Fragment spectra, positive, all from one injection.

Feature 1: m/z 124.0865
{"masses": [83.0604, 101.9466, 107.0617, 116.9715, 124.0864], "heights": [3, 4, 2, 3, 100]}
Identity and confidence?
The ion is C6H10N3+. RT = 479 s

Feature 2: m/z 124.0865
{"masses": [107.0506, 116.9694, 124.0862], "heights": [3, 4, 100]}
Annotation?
The ion is C6H10N3+. A better scan would help confirm this. RT = 481 s

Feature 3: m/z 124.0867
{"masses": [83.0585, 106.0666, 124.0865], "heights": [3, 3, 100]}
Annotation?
The ion is C6H10N3+. A better scan would help confirm this. RT = 484 s

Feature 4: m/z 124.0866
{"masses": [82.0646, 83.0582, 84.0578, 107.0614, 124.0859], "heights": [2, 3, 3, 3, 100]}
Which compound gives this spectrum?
The ion is C6H10N3+. A better scan would help confirm this. RT = 491 s

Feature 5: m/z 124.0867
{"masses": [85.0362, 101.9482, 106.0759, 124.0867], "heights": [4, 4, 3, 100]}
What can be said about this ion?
Ion C6H10N3+, likely [M+H]+ of C6H9N3; structure open. RT = 491 s

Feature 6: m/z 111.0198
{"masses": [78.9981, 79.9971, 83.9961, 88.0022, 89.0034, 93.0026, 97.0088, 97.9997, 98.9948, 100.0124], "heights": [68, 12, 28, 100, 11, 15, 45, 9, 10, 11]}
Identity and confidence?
Ion formula probably C2H8O3P+. A better scan would help confirm this. Some main peaks are unassigned, so the spectrum may be mixed. RT = 526 s

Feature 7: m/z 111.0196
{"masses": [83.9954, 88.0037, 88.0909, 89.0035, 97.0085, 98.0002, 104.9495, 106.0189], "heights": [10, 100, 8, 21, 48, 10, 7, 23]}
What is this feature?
Ion formula probably C2H8O3P+. A better scan would help confirm this. Some main peaks are unassigned, so the spectrum may be mixed. RT = 534 s

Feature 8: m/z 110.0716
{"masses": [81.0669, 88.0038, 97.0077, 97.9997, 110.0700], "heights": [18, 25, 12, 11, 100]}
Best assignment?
Ion formula probably C5H8N3+. RT = 538 s

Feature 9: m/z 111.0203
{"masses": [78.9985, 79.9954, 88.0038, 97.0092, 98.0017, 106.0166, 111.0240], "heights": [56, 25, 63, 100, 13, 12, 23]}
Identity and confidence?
Ion formula probably C2H8O3P+. A better scan would help confirm this. Some main peaks are unassigned, so the spectrum may be mixed. RT = 543 s

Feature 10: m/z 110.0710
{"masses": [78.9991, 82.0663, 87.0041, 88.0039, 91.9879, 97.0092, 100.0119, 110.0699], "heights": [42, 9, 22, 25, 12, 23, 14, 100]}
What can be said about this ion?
Ion C5H8N3+, likely [M+H]+ of C5H7N3; structure open. Some main peaks are unassigned, so the spectrum may be mixed. RT = 544 s

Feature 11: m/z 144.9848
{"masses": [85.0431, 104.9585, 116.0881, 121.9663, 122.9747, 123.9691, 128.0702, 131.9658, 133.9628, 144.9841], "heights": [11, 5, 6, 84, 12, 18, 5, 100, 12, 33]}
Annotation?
Reads as inorganic or metal-containing ion. A better scan would help confirm this. RT = 559 s

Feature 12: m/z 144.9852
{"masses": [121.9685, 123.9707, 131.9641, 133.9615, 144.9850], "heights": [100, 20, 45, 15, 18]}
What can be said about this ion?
Reads as inorganic or metal-containing ion. RT = 560 s

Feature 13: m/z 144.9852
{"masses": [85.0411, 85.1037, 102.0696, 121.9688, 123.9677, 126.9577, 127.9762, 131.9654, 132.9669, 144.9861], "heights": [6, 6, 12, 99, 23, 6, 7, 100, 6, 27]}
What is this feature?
Reads as inorganic or metal-containing ion. A better scan would help confirm this. RT = 562 s

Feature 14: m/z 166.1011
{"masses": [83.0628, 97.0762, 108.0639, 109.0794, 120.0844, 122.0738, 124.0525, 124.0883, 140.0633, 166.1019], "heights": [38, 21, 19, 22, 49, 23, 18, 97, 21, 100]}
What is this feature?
No annotation. RT = 584 s

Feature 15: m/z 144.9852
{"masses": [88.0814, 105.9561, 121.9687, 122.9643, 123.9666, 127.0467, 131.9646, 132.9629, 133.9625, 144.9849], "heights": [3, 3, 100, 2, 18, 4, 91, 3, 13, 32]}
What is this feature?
Reads as inorganic or metal-containing ion. A better scan would help confirm this. RT = 593 s

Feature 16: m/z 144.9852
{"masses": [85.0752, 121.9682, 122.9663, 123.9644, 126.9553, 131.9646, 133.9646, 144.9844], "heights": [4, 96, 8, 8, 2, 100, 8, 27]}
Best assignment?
Reads as inorganic or metal-containing ion. A better scan would help confirm this. RT = 594 s

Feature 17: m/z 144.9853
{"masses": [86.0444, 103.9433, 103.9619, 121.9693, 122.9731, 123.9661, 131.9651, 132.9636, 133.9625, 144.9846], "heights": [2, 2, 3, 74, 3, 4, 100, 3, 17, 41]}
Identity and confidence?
Reads as inorganic or metal-containing ion. A better scan would help confirm this. RT = 595 s

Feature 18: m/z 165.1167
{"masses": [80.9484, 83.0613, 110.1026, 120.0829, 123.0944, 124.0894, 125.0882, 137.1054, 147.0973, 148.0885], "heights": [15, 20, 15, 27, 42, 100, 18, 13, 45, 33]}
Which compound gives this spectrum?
Not annotated. RT = 596 s

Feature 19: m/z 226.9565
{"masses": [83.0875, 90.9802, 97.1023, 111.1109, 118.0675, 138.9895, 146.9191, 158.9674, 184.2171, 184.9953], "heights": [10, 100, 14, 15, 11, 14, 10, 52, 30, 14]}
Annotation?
Reads as inorganic or metal-containing ion. A better scan would help confirm this. RT = 597 s

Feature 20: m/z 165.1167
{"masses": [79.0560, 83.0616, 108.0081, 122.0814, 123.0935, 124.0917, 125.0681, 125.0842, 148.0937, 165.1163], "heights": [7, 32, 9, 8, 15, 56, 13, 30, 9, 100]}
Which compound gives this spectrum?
Possibly a dimer of the ion at 83.0616. RT = 598 s

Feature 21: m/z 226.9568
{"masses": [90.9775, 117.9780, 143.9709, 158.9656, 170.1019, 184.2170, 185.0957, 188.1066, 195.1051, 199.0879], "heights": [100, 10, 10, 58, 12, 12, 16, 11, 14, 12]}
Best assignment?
Reads as inorganic or metal-containing ion. RT = 599 s

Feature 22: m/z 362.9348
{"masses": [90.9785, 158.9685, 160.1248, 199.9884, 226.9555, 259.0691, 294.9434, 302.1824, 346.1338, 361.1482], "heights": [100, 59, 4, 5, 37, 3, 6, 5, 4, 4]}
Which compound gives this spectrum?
Probably not a sample metabolite as such: salt cluster ion, C2H9O10SNa6+. RT = 601 s

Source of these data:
Species named by the depositors: Homo sapiens
Mass spectrometer: maXis
Extract: SPE, 100% methanol elution
Medium: reinforced clostridial medium
Method: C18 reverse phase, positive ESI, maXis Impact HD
Material: culture supernatant
Strain: Parvimonas sp. F0139
Setting: anaerobic
Dataset: HMP cultures full set
Tags: bacteria, cultures, gut
MassIVE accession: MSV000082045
